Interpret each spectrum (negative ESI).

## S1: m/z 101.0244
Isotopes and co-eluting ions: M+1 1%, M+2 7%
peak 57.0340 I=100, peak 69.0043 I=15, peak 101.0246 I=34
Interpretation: C4H5O3-; most likely C4H6O3 as [M-H]-. No structure assigned. This scan alone may not settle the call. RT 2413 s.
Peak assignments: 57.0340 C3H5O- (loss of CO2); 101.0246 C4H5O3- (precursor)
Possible structures for C4H6O3 [M-H]- (probability): Acetoacetic acid, CC(=O)CC(=O)O: 0.13; Succinic acid semialdehyde, O=CCCC(=O)O: 0.07; 2-hydroxy-2-butenoic acid, CC=C(O)C(=O)O: 0.07; 3-hydroxy-2-methylprop-2-enoic acid, CC(=CO)C(=O)O: 0.05; something else: 0.68

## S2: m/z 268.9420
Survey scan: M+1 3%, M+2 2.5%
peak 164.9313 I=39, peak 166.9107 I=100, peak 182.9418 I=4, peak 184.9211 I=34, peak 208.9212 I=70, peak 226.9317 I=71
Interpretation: Likely inorganic or metal-containing ion. RT 2437 s.

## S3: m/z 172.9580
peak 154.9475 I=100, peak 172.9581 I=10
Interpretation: Likely inorganic or metal-containing ion. RT 2426 s.

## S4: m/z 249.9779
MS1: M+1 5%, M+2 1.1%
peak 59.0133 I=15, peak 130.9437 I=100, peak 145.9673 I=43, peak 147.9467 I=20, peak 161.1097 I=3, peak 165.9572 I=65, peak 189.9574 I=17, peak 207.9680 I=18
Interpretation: Likely inorganic or metal-containing ion. RT 2443 s.

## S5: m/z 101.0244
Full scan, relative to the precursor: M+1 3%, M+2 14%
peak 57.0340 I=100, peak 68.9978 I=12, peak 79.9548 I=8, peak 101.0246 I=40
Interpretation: C4H5O3-; most likely C4H6O3 as [M-H]-. No structure assigned. RT 2453 s.
Peak assignments: 57.0340 C3H5O- (loss of CO2); 68.9978 C3HO2- (loss of CH4O); 101.0246 C4H5O3- (precursor)
Possible structures for C4H6O3 [M-H]- (probability): Acetoacetic acid, CC(=O)CC(=O)O: 0.30; Succinic acid semialdehyde, O=CCCC(=O)O: 0.07; 3-hydroxybut-3-enoic Acid, C=C(O)CC(=O)O: 0.05; something else: 0.58

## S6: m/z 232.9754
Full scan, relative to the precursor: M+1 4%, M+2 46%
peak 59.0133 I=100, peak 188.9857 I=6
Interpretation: Small ions: 59.0133 C2H3O2-. Candidate ion formulas, none certain: C7H5O7S-, score 0.21. RT 2446 s.

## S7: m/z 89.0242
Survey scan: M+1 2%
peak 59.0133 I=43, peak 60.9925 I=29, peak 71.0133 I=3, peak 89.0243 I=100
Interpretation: C3H5O3-; most likely C3H6O3 as [M-H]-. No structure assigned. RT 2417 s.
Peak assignments: 59.0133 C2H3O2- (loss of CH2O); 60.9925 CHO3- (loss of C2H4); 71.0133 C3H3O2- (loss of H2O); 89.0243 C3H5O3- (precursor)
Possible structures for C3H6O3 [M-H]- (probability): 3-hydroxypropionic acid, O=C(O)CCO: 0.49; Dihydroxyacetone, O=C(CO)CO: 0.14; oxetane-2,2-diol, OC1(O)CCO1: 0.03; something else: 0.34

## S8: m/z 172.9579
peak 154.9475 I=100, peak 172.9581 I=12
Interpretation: Likely inorganic or metal-containing ion. RT 2419 s.

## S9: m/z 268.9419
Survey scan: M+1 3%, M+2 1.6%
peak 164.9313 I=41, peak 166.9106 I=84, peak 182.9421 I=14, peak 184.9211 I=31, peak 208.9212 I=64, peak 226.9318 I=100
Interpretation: Likely inorganic or metal-containing ion. RT 2415 s.

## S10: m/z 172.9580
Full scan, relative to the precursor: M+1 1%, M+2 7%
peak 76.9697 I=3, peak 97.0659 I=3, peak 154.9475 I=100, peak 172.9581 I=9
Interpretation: Likely inorganic or metal-containing ion. RT 2442 s.

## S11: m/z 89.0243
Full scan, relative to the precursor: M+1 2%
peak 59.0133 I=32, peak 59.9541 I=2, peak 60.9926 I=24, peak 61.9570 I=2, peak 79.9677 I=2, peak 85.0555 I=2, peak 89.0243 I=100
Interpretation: Best ion formula, uncertain: C3H5O3-. RT 2432 s.
Peak assignments: 59.0133 C2H3O2- (loss of CH2O); 60.9926 CHO3- (loss of C2H4); 89.0243 C3H5O3- (precursor)

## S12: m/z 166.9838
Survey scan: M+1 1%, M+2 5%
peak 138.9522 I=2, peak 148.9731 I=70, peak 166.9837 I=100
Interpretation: Probably not a sample metabolite as such: iron adduct ion, FeC3H11O2S-. This scan alone may not settle the call. RT 2445 s.

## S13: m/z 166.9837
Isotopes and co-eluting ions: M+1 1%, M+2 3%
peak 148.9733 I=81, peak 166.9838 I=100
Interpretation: Probably not a sample metabolite as such: iron adduct ion, FeC3H11O2S-. This scan alone may not settle the call. RT 2415 s.

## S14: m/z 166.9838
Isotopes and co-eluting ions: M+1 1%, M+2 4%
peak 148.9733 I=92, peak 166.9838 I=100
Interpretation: Likely inorganic or metal-containing ion. RT 2423 s.

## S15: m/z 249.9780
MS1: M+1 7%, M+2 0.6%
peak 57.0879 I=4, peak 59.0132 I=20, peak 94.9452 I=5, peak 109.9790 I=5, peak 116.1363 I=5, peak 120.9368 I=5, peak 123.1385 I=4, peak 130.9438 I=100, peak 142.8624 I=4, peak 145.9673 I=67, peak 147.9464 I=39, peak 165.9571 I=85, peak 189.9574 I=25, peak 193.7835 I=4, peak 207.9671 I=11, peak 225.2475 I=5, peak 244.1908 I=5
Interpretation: Likely inorganic or metal-containing ion. RT 2428 s.

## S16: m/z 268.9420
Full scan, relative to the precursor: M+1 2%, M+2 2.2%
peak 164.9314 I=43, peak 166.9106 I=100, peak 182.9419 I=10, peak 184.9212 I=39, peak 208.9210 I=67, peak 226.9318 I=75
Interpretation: Likely inorganic or metal-containing ion. RT 2422 s.

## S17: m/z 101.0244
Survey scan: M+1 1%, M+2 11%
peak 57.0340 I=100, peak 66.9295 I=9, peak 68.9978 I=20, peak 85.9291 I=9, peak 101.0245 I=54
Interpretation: C4H5O3-; most likely C4H6O3 as [M-H]-. No structure assigned. RT 2435 s.
Peak assignments: 57.0340 C3H5O- (loss of CO2); 68.9978 C3HO2- (loss of CH4O); 101.0245 C4H5O3- (precursor)
Possible structures for C4H6O3 [M-H]- (probability): Acetoacetic acid, CC(=O)CC(=O)O: 0.30; Succinic acid semialdehyde, O=CCCC(=O)O: 0.08; 3-hydroxybut-3-enoic Acid, C=C(O)CC(=O)O: 0.05; something else: 0.57

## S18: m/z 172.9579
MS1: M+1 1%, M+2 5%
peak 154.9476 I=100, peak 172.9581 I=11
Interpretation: Likely inorganic or metal-containing ion. RT 2434 s.

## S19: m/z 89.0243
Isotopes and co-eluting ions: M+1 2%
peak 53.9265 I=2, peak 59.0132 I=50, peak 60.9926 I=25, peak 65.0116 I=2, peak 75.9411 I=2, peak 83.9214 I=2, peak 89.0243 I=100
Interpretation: C3H5O3-; most likely C3H6O3 as [M-H]-. No structure assigned. RT 2440 s.
Peak assignments: 59.0132 C2H3O2- (loss of CH2O); 60.9926 CHO3- (loss of C2H4); 89.0243 C3H5O3- (precursor)
Possible structures for C3H6O3 [M-H]- (probability): oxetane-2,2-diol, OC1(O)CCO1: 0.04; Methoxyacetic acid, COCC(=O)O: 0.04; 2-methyloxirane-2,3-diol, CC1(O)OC1O: 0.04; oxetane-2,4-diol, OC1CC(O)O1: 0.03; something else: 0.85

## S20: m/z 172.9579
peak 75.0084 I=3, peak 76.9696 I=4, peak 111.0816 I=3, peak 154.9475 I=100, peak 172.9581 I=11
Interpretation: Likely inorganic or metal-containing ion. RT 2411 s.

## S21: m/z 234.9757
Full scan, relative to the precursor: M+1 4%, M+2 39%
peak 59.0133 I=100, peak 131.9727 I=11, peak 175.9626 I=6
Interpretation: Small ions: 59.0133 C2H3O2-. Candidate ion formulas, none certain: C6H4ClN2O6-, score 0.19. RT 2424 s.

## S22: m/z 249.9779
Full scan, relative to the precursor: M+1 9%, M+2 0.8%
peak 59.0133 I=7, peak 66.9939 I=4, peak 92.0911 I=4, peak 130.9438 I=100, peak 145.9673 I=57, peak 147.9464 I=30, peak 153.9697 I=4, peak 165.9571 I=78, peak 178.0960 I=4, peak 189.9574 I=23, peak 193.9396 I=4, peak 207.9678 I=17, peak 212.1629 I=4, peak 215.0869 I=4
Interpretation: Likely inorganic or metal-containing ion. RT 2420 s.

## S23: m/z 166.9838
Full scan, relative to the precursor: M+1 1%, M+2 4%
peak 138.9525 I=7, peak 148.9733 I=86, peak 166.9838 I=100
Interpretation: Probably not a sample metabolite as such: iron adduct ion, FeC3H11O2S-. This scan alone may not settle the call. RT 2430 s.

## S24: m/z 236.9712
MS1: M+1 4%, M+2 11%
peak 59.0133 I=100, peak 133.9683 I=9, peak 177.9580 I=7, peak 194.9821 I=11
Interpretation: Small ions: 59.0133 C2H3O2-. Candidate ion formulas, none certain: C6H5O8S-, score 0.72. The first would be C6H6O8S as [M-H]-. RT 2447 s.

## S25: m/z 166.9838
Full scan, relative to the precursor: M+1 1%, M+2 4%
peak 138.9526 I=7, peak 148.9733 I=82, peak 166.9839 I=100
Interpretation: Probably not a sample metabolite as such: iron adduct ion, FeC3H11O2S-. This scan alone may not settle the call. RT 2453 s.

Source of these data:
Source: Mus musculus
Mass spectrometer: Thermo Exactive Plus Orbitrap
Preparation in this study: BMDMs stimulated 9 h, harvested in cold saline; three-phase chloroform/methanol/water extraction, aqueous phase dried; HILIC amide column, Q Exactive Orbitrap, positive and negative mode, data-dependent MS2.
Time: 9 h
Genotype: wild type
Treatment: cystine starvation
Material: bone marrow-derived macrophages
Method: HILIC, negative mode
Title: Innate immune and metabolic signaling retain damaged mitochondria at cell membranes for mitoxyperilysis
